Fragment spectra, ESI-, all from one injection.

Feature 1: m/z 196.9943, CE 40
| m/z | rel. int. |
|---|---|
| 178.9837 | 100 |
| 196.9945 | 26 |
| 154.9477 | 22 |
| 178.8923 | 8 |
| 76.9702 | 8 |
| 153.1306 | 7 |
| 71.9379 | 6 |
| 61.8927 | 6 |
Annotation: Likely inorganic or metal-containing ion. Confidence 0.80. The spectrum may be mixed. Observed at 3.8 min.

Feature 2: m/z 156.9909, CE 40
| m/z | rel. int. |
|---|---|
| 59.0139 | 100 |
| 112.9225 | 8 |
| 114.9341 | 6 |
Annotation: Precursor loses H3PO4 to 59.0139. No formula scored well. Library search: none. Observed at 3.8 min.

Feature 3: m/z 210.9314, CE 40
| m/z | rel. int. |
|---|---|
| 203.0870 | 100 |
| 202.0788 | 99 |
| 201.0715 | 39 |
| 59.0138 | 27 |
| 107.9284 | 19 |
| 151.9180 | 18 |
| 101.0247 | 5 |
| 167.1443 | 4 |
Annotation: No formula scored well. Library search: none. Observed at 3.8 min.

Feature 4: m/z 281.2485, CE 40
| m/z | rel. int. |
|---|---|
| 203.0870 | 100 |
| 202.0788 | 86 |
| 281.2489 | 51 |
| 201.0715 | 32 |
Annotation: Composition C18H33O2-; not identified further. Much of the strong signal is not assigned to this ion. Observed at 3.8 min.

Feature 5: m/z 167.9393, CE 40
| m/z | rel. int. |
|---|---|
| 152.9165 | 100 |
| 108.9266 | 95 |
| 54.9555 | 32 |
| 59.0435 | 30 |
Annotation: Likely inorganic or metal-containing ion. Confidence 0.65. Observed at 3.8 min.

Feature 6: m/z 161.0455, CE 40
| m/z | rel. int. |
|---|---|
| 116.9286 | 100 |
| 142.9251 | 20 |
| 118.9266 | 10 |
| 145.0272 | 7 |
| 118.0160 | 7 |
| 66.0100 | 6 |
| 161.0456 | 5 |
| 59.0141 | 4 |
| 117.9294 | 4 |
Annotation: Likely inorganic or metal-containing ion. Confidence 0.80. The spectrum may be mixed. Observed at 3.8 min.

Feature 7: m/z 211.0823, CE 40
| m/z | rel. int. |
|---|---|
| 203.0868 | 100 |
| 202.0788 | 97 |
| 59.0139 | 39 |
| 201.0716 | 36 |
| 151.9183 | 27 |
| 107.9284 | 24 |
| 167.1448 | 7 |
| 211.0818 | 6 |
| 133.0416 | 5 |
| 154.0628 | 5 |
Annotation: Best ion formula, uncertain: C7H15O7-. Much of the strong signal is not assigned to this ion. The spectrum may be mixed. Observed at 3.8 min.

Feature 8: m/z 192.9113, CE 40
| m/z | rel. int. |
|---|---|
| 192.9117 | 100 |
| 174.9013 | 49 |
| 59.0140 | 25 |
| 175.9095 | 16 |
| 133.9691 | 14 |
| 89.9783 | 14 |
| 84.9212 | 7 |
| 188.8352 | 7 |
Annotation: Precursor loses H2O to 174.9013. No formula scored well. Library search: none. The spectrum may be mixed. Observed at 3.8 min.

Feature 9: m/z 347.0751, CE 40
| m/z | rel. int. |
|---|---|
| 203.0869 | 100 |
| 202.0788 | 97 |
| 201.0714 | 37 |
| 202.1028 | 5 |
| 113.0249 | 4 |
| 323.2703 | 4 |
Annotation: Formula candidates: C21H15O3S- 0.42. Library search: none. Observed at 3.8 min.

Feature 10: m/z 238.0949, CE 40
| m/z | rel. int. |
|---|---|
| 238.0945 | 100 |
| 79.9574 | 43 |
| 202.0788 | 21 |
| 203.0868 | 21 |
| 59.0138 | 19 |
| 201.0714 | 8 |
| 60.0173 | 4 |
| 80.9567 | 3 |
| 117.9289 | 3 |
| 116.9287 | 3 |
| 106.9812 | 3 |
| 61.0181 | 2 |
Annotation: [M-H]- of C8H18N2O4S, probably 4-(2-Hydroxyethyl)-1-piperazineethanesulfonic acid, O=S(=O)(O)CCN1CCN(CCO)CC1. Class: Diazinanes. The selected precursor is its M+1 isotope peak. Confidence 0.80. Observed at 3.9 min.

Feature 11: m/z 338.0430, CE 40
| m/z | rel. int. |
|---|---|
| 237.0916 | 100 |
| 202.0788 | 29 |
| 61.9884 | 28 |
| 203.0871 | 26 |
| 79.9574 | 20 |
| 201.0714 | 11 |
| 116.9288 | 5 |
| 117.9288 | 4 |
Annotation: Formula candidates: C17H12N3OS2- 0.12. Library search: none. Observed at 3.9 min.

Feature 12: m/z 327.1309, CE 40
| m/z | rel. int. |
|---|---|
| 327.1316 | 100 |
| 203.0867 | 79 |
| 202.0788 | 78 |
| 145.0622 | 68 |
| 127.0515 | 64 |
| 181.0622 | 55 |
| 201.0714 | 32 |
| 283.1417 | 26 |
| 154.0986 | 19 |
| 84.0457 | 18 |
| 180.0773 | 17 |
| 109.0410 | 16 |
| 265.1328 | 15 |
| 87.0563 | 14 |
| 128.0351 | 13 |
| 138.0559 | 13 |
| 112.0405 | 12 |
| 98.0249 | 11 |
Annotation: Best ion formula, uncertain: C13H19N4O6-. Confidence 0.51. Observed at 3.9 min.
Annotated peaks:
84.0457 C4H6NO-
87.0563 C3H7N2O-
98.0249 C4H4NO2-
109.0410 C5H5N2O-
112.0405 C5H6NO2-
127.0515 C5H7N2O2-
128.0351 C5H6NO3-
138.0559 C7H8NO2-
145.0622 C5H9N2O3-
154.0986 C7H12N3O-
180.0773 C8H10N3O2-
181.0622 C8H9N2O3-
283.1417 C12H19N4O4- (CO2 lost)
327.1316 C13H19N4O6- precursor

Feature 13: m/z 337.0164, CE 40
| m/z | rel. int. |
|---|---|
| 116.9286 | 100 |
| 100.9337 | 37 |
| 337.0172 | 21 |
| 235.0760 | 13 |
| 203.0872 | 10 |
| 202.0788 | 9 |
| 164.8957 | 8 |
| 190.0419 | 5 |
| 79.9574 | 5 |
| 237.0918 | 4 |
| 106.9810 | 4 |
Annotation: Likely inorganic or metal-containing ion. Confidence 0.80. Observed at 3.9 min.

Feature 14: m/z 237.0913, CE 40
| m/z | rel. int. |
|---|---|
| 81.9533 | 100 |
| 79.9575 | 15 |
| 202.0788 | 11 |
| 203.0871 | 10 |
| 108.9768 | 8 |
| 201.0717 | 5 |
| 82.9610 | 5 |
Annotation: Likely inorganic or metal-containing ion. Confidence 0.80. Observed at 3.9 min.

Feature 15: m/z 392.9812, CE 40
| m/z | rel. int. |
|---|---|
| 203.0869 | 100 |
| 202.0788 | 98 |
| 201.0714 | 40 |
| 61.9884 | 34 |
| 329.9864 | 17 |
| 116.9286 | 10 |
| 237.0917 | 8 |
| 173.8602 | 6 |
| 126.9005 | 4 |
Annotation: Formula candidates: C19H16BrCl2- 0.16. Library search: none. Observed at 3.9 min.

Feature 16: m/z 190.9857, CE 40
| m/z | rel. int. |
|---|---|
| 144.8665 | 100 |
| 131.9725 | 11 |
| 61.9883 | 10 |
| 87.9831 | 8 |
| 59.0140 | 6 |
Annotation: Likely inorganic or metal-containing ion. Confidence 0.80. The spectrum may be mixed. Observed at 3.9 min.

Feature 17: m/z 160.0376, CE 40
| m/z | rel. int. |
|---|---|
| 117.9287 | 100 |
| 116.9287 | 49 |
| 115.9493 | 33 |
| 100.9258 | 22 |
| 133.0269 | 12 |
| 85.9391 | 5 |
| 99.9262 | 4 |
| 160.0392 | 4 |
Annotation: Best ion formula, uncertain: C5H2N7-. Much of the strong signal is not assigned to this ion. The spectrum may be mixed. Observed at 3.9 min.

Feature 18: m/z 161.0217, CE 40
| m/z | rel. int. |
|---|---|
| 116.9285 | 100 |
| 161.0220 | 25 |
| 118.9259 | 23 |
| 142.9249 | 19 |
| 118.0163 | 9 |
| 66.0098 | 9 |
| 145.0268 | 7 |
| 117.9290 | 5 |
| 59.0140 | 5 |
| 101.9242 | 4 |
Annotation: Best ion formula, uncertain: C5HN6O-. This scan alone may not settle the call. Much of the strong signal is not assigned to this ion. Observed at 3.9 min.

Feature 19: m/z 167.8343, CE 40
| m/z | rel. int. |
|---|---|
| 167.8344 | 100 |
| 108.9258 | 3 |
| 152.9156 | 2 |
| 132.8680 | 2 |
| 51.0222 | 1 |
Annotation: Likely inorganic or metal-containing ion. Confidence 0.65. Observed at 3.9 min.

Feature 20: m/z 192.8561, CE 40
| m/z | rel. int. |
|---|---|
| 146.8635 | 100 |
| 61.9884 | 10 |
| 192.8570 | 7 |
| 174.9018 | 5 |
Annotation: Likely inorganic or metal-containing ion. Confidence 0.80. Observed at 3.9 min.

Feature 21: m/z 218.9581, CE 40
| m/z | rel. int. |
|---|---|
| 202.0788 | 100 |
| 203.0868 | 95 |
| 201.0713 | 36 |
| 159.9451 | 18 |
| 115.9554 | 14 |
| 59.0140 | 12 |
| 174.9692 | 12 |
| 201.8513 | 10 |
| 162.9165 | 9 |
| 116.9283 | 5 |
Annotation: Precursor loses CO2 to 174.9692. No formula scored well. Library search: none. Observed at 4.0 min.

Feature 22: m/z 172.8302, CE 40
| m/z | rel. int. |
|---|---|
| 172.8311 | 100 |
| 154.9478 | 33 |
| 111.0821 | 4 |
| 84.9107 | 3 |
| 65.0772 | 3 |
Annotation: Likely inorganic or metal-containing ion. Confidence 0.65. Observed at 4.0 min.

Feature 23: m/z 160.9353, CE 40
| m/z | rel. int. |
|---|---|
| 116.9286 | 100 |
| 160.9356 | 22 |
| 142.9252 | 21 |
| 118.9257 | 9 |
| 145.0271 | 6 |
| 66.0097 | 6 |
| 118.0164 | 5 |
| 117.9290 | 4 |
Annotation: Likely inorganic or metal-containing ion. Confidence 0.80. Observed at 4.0 min.

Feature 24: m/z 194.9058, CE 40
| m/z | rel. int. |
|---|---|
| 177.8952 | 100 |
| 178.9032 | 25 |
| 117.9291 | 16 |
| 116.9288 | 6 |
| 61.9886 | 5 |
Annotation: Likely inorganic or metal-containing ion. Confidence 0.80. Observed at 4.0 min.

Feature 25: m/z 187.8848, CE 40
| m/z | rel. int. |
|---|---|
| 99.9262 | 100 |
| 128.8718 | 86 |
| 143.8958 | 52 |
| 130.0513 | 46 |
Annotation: Likely inorganic or metal-containing ion. Confidence 0.65. Observed at 4.0 min.

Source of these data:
Mass spectrometer: Thermo Orbitrap Exploris 120
Preparation in this study: Cells extracted with cold 80% methanol, sonicated, dried under nitrogen and reconstituted. HILIC ( Atlantis Premier BEH Z-HILIC) on Orbitrap Exploris 120, negative ESI, m/z 70-1050, MS2 HCD.
Run type: pooled QC
Run details: material: Colon; chromatography: HILIC; Atlantis Premier BEH Z-HILIC Column (2.1 × 100 mm, 1.7 μm)
Title: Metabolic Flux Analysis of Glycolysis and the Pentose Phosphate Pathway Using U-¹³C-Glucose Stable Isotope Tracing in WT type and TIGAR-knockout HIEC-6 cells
